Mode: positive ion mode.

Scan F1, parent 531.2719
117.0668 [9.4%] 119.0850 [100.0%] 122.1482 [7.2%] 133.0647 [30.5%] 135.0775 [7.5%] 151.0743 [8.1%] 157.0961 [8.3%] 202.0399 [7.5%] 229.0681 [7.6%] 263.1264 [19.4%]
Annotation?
Fragments with one fitting formula: 119.0850 C9H11+. No formula scored well. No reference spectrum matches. It comes off at 9.9 min.

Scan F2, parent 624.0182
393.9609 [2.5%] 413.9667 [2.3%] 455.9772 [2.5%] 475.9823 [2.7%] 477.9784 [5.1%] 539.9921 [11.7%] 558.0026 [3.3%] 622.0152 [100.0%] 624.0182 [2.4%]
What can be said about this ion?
Reads as inorganic or metal-containing ion. It comes off at 11.0 min.

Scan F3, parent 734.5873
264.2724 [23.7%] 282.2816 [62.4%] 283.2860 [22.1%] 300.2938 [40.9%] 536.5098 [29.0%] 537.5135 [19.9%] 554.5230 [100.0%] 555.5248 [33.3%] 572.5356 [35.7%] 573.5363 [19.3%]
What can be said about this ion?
Losses from the precursor: C6H10O5 to 572.5356, C6H12O6 to 554.5230. No formula scored well. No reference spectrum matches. It comes off at 12.2 min.

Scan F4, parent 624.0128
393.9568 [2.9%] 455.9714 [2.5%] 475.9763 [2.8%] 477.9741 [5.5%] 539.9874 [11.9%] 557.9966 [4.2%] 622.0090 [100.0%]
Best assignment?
Reads as inorganic or metal-containing ion. It comes off at 12.3 min.

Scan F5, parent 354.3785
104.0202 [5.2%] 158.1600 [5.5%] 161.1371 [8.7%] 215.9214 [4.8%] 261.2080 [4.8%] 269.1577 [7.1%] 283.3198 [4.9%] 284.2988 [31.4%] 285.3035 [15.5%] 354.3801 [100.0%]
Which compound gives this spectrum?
No formula scored well. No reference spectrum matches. It comes off at 12.7 min.

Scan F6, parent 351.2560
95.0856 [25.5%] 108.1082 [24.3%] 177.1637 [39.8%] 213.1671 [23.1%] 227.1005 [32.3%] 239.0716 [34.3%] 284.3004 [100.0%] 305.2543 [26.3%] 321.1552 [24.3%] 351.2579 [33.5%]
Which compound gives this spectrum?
Fragments with one fitting formula: 95.0856 C7H11+. No formula scored well. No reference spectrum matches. It comes off at 12.7 min.

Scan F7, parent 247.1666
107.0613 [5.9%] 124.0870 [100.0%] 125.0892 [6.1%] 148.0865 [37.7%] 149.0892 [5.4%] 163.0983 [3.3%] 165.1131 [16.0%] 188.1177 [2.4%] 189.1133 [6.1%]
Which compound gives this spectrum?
Tentative composition C12H19N6+. It comes off at 16.2 min.
Peak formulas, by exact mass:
m/z 124.0870 C6H10N3+
m/z 148.0865 C8H10N3+
m/z 165.1131 C8H13N4+
m/z 189.1133 C10H13N4+

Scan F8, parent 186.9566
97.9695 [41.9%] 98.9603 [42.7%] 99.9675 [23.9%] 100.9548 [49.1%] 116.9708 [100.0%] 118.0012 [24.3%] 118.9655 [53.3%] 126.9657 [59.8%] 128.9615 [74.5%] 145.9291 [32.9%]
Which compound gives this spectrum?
Reads as inorganic or metal-containing ion. It comes off at 16.5 min.

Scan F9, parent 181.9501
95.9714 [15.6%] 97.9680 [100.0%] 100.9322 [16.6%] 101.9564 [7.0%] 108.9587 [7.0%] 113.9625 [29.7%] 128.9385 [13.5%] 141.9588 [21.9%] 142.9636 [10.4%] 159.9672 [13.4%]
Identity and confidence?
Reads as inorganic or metal-containing ion. It comes off at 16.8 min.

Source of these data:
Species: Homo sapiens
Acquired on: maXis
Preparation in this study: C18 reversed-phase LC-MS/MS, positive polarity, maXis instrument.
This injection: method: C18 LC-MS/MS, positive mode, maXis; clinical group: inflammatory bowel disease; material: stool
Title: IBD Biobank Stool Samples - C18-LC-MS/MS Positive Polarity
